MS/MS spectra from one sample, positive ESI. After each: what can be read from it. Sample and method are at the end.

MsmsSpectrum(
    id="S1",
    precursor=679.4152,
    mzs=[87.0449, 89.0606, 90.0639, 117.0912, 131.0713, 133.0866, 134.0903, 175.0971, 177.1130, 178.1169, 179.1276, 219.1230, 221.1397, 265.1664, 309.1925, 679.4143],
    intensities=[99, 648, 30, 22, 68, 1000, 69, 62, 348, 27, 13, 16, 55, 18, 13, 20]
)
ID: [M+H]+ of C30H62O16; best candidate, uncertain: HO-PEG15-OH, OCCOCCOCCOCCOCCOCCOCCOCCOCCOCCOCCOCCOCCOCCOCCO. Class: Organooxygen compounds. Eluted at 4.1 min.
Peaks:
- 87.0449 C4H7O2+
- 89.0606 C4H9O2+
- 131.0713 C6H11O3+
- 133.0866 C6H13O3+
- 175.0971 C8H15O4+
- 177.1130 C8H17O4+
- 221.1397 C10H21O5+
- 679.4143 C30H63O16+ (precursor)
Candidates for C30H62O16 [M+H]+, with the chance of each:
- HO-PEG15-OH, OCCOCCOCCOCCOCCOCCOCCOCCOCCOCCOCCOCCOCCOCCOCCO (0.69)
- something else (0.31)

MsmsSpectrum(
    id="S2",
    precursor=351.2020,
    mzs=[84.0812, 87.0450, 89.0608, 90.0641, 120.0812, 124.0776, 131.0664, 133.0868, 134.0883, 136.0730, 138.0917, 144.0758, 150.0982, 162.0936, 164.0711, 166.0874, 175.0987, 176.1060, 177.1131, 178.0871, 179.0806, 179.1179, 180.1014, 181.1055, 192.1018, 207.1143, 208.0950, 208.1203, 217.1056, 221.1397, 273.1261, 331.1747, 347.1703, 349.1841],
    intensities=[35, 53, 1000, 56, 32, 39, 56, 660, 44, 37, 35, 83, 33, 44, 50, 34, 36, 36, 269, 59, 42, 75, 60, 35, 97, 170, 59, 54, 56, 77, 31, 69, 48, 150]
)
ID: By mass alone: 89.0608 C4H9O2+, 87.0450 C4H7O2+. Eluted at 4.1 min.

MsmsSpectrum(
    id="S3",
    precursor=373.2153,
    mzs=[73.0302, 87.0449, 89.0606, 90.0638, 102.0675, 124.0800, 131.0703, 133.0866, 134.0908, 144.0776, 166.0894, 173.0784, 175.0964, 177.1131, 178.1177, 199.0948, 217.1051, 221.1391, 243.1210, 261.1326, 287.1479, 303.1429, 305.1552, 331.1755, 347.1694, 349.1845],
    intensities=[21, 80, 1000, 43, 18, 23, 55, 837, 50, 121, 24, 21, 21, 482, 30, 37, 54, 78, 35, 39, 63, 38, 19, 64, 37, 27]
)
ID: Reads as magnesium adduct ion (MgC17H35NO4S+). Eluted at 4.1 min.

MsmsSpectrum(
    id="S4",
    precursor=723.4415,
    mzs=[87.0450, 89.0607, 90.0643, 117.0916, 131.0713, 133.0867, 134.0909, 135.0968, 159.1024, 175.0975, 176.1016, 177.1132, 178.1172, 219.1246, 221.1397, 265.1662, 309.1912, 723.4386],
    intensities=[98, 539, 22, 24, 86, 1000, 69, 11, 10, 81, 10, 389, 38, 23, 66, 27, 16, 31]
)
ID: [M+H]+ of C32H66O17; best candidate, uncertain: HO-PEG16-OH, OCCOCCOCCOCCOCCOCCOCCOCCOCCOCCOCCOCCOCCOCCOCCOCCO. Class: Organooxygen compounds. Eluted at 4.2 min.
Peaks:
- 87.0450 C4H7O2+
- 89.0607 C4H9O2+
- 131.0713 C6H11O3+
- 133.0867 C6H13O3+
- 175.0975 C8H15O4+
- 177.1132 C8H17O4+
- 221.1397 C10H21O5+
- 723.4386 C32H67O17+ (precursor)
Candidates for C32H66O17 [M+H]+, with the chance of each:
- HO-PEG16-OH, OCCOCCOCCOCCOCCOCCOCCOCCOCCOCCOCCOCCOCCOCCOCCOCCO (0.69)
- something else (0.31)

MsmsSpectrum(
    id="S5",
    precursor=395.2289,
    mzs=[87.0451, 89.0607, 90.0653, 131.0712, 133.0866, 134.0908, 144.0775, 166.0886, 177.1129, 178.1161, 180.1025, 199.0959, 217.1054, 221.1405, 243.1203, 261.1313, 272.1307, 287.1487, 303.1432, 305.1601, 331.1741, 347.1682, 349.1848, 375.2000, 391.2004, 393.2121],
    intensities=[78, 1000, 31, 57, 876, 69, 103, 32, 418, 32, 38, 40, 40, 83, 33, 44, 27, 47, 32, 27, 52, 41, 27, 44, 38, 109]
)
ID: Reads as magnesium adduct ion (MgC18H33N3O5+). Eluted at 4.2 min.

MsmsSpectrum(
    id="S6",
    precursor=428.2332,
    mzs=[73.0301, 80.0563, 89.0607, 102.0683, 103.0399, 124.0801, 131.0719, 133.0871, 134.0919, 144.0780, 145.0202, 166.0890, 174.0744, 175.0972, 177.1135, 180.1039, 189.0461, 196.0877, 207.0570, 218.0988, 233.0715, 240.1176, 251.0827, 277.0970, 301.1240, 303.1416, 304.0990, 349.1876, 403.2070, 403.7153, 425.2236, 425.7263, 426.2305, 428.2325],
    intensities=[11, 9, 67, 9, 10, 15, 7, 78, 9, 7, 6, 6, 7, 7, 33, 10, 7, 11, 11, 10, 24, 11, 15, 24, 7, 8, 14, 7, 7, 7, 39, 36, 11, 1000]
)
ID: By mass alone: 89.0607 C4H9O2+, 73.0301 C3H5O2+. Eluted at 4.3 min.

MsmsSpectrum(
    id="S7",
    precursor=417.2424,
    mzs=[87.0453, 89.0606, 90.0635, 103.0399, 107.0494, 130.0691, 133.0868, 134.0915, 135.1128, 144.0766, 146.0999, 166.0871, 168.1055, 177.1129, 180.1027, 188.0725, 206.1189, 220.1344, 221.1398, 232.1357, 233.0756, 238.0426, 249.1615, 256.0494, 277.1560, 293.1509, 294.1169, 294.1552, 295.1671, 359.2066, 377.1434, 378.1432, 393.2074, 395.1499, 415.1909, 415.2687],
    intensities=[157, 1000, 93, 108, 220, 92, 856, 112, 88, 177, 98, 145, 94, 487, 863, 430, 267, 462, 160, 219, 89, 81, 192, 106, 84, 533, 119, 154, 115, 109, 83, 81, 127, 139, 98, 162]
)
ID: By mass alone: 89.0606 C4H9O2+, 87.0453 C4H7O2+. Eluted at 4.3 min.

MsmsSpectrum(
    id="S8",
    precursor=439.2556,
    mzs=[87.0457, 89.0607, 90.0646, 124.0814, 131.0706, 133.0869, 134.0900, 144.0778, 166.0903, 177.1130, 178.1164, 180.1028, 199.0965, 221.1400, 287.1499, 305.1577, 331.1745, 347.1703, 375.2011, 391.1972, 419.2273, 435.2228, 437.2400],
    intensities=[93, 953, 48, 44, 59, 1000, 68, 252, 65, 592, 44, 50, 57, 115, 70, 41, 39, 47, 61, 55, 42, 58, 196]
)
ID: By mass alone: 89.0607 C4H9O2+, 87.0457 C4H7O2+. Eluted at 4.3 min.

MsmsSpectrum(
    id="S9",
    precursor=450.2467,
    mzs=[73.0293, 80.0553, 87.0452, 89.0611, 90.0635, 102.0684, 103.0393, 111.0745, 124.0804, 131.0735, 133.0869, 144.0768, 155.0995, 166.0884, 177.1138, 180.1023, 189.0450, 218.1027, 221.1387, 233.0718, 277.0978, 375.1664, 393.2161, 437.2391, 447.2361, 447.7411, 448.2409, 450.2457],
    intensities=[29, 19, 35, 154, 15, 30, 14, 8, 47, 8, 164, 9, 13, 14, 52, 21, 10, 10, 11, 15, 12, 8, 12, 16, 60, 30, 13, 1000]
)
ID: By mass alone: 103.0393 C4H7O3+, 89.0611 C4H9O2+, 87.0452 C4H7O2+, 73.0293 C3H5O2+. Eluted at 4.3 min.

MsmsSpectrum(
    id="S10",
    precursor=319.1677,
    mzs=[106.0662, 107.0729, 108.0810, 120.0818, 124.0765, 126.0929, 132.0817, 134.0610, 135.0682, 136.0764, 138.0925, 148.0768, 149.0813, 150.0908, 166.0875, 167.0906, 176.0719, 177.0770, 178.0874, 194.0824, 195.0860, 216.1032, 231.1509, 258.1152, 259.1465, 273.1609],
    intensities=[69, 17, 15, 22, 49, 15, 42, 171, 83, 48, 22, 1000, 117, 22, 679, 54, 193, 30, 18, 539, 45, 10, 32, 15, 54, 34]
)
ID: Ion C17H23N2O4+, likely [M+H]+ of C17H22N2O4; structure open. Eluted at 4.4 min.
Peaks:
- 106.0662 C7H8N+
- 124.0765 C7H10NO+
- 132.0817 C9H10N+
- 134.0610 C8H8NO+
- 136.0764 C8H10NO+
- 148.0768 C9H10NO+
- 166.0875 C9H12NO2+
- 176.0719 C10H10NO2+
- 194.0824 C10H12NO3+
- 259.1465 C15H19N2O2+ loss of C2H4O2

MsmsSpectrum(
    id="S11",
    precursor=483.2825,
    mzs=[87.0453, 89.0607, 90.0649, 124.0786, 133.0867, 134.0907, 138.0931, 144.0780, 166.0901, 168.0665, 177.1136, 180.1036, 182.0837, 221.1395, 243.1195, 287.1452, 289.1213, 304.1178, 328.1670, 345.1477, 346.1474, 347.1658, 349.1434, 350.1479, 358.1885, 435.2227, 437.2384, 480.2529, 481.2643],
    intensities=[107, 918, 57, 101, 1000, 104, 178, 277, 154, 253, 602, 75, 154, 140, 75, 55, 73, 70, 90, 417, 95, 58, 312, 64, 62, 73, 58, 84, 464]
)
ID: By mass alone: 89.0607 C4H9O2+, 87.0453 C4H7O2+. Eluted at 4.4 min.

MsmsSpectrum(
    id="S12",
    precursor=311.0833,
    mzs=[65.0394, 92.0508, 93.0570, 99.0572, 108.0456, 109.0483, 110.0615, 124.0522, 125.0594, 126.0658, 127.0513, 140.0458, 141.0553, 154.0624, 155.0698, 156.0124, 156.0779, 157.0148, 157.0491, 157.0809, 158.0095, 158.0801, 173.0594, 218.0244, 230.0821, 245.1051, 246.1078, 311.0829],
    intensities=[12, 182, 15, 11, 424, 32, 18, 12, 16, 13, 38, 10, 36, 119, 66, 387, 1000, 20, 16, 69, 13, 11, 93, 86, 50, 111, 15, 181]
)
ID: Likely Sulfadimethoxine, COc1cc(NS(=O)(=O)c2ccc(N)cc2)nc(OC)n1 (C12H14N4O4S, [M+H]+). Class: Benzene and substituted derivatives. Eluted at 4.5 min.
Peaks:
- 92.0508 C6H6N+
- 108.0456 C6H6NO+
- 154.0624 C6H8N3O2+
- 156.0124 C6H6NO2S+
- 156.0779 C6H10N3O2+
- 218.0244 C6H8N3O4S+ loss of C6H7N
- 245.1051 C12H13N4O2+ loss of H2O2S
- 311.0829 C12H15N4O4S+ (precursor)
Candidates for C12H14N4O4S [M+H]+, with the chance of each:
- Sulfadimethoxine, COc1cc(NS(=O)(=O)c2ccc(N)cc2)nc(OC)n1 (0.79)
- sulphamoprine, COc1cc(OC)nc(NS(=O)(=O)c2ccc(N)cc2)n1 (0.09)
- Sulfadoxine, COc1ncnc(NS(=O)(=O)c2ccc(N)cc2)c1OC (0.05)
- something else (0.07)

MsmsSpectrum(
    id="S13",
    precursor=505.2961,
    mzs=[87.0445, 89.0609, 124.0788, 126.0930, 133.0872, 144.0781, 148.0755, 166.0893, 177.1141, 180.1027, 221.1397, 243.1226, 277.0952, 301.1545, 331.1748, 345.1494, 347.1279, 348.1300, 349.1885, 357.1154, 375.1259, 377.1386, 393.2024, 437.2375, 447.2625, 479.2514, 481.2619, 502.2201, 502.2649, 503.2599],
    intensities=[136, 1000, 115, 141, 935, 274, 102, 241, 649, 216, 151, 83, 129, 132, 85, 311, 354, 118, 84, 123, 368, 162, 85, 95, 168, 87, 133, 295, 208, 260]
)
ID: By mass alone: 89.0609 C4H9O2+, 87.0445 C4H7O2+. Eluted at 4.5 min.

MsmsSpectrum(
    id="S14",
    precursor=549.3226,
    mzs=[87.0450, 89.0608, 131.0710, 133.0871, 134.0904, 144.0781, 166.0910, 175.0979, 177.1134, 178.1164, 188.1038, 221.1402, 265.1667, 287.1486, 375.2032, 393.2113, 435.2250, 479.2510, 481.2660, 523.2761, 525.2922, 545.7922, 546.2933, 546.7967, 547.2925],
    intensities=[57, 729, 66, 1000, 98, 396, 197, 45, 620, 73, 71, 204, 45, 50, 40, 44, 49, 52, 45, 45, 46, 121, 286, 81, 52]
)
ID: By mass alone: 89.0608 C4H9O2+, 87.0450 C4H7O2+. Eluted at 4.5 min.

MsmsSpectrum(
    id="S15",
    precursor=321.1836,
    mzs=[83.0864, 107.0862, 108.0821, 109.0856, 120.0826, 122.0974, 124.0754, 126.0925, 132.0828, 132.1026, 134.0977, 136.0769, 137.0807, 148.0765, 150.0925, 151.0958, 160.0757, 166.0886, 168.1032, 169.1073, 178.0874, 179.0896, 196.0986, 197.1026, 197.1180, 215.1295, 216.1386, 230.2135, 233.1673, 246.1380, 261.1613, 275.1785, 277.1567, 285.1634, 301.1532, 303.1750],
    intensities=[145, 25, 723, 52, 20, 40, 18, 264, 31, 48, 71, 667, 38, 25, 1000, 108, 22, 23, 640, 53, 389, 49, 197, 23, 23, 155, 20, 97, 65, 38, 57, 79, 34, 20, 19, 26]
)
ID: Ion C17H25N2O4+, likely [M+H]+ of C17H24N2O4; structure open. This scan alone may not settle the call. Eluted at 4.5 min.
Peaks:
- 83.0864 C6H11+
- 108.0821 C7H10N+
- 122.0974 C8H12N+
- 126.0925 C7H12NO+
- 132.1026 C6H14NO2+
- 134.0977 C9H12N+
- 136.0769 C8H10NO+
- 150.0925 C9H12NO+
- 168.1032 C9H14NO2+
- 178.0874 C10H12NO2+
- 196.0986 C10H14NO3+
- 215.1295 C11H19O4+
- 233.1673 C14H21N2O+ loss of C3H4O3
- 261.1613 C15H21N2O2+ loss of C2H4O2
- 275.1785 C16H23N2O2+ loss of CH2O2

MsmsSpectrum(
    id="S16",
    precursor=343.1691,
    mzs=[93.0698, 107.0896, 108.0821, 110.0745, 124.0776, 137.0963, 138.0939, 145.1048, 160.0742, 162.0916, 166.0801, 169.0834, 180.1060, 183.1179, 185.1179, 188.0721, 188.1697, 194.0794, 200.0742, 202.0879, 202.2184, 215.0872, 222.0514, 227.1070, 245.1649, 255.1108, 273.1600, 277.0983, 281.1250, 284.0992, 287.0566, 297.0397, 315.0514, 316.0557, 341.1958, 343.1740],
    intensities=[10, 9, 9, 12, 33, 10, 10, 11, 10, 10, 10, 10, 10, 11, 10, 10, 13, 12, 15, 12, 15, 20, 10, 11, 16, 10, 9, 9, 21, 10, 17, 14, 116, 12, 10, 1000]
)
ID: By mass alone: 138.0939 C8H12NO+, 108.0821 C7H10N+. Eluted at 4.5 min.

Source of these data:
Organism: Homo sapiens
Acquired on: maXis
Study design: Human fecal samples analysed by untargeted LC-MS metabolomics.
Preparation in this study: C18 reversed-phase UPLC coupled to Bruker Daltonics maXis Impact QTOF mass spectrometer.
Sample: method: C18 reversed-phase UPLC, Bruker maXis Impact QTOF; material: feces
Project: ONR - Human- QTOF
